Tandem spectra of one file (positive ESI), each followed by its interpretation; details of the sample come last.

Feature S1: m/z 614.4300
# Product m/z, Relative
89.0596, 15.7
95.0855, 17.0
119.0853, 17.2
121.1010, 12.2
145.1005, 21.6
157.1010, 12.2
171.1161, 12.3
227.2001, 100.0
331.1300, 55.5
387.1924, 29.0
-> Small ions: 171.1161 C13H15+, 157.1010 C12H13+, 119.0853 C9H11+, 95.0855 C7H11+, 89.0596 C4H9O2+. Often a marker: 89.0596 (polyethylene glycol unit); isomers are possible. Candidate ion formulas, none certain: C39H56N3O3+, score 0.11. RT = 708 s

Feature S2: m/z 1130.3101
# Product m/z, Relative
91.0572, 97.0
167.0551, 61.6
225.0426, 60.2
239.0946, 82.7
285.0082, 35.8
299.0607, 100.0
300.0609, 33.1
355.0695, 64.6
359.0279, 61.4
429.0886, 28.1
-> Likely siloxane background ion. Confidence 0.95. RT = 708 s

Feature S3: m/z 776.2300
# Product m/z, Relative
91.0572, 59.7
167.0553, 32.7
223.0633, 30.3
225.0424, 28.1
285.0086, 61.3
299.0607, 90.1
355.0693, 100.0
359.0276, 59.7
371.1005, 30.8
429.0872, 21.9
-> Likely siloxane background ion. Confidence 0.95. RT = 702 s

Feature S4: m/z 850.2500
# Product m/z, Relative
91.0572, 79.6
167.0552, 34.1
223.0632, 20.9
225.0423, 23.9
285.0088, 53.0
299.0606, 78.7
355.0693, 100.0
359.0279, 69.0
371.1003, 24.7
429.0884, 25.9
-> Likely siloxane background ion. Confidence 0.95. RT = 706 s

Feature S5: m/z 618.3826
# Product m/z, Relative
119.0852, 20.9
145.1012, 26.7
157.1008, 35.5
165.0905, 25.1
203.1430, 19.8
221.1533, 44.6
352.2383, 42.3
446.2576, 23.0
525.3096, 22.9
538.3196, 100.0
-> Small ions: 157.1008 C12H13+, 119.0852 C9H11+. RT = 709 s

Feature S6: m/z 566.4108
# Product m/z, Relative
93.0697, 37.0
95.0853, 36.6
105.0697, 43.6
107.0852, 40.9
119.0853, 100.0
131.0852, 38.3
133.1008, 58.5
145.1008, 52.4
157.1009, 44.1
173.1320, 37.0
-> Small ions: 173.1320 C13H17+, 157.1009 C12H13+, 131.0852 C10H11+, 119.0853 C9H11+, 107.0852 C8H11+, 105.0697 C8H9+, 95.0853 C7H11+, 93.0697 C7H9+. Candidate ion formulas, none certain: C36H57NO2P+, score 0.09. RT = 700 s

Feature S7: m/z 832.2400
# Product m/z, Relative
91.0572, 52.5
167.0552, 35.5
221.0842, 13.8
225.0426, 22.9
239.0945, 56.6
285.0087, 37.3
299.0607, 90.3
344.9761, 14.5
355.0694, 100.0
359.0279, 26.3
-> Likely siloxane background ion. Confidence 0.95. RT = 703 s

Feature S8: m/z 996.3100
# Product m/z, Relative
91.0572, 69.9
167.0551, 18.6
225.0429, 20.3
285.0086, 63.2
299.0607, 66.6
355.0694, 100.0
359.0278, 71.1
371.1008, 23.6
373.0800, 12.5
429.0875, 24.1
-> Likely siloxane background ion. Confidence 0.95. RT = 710 s
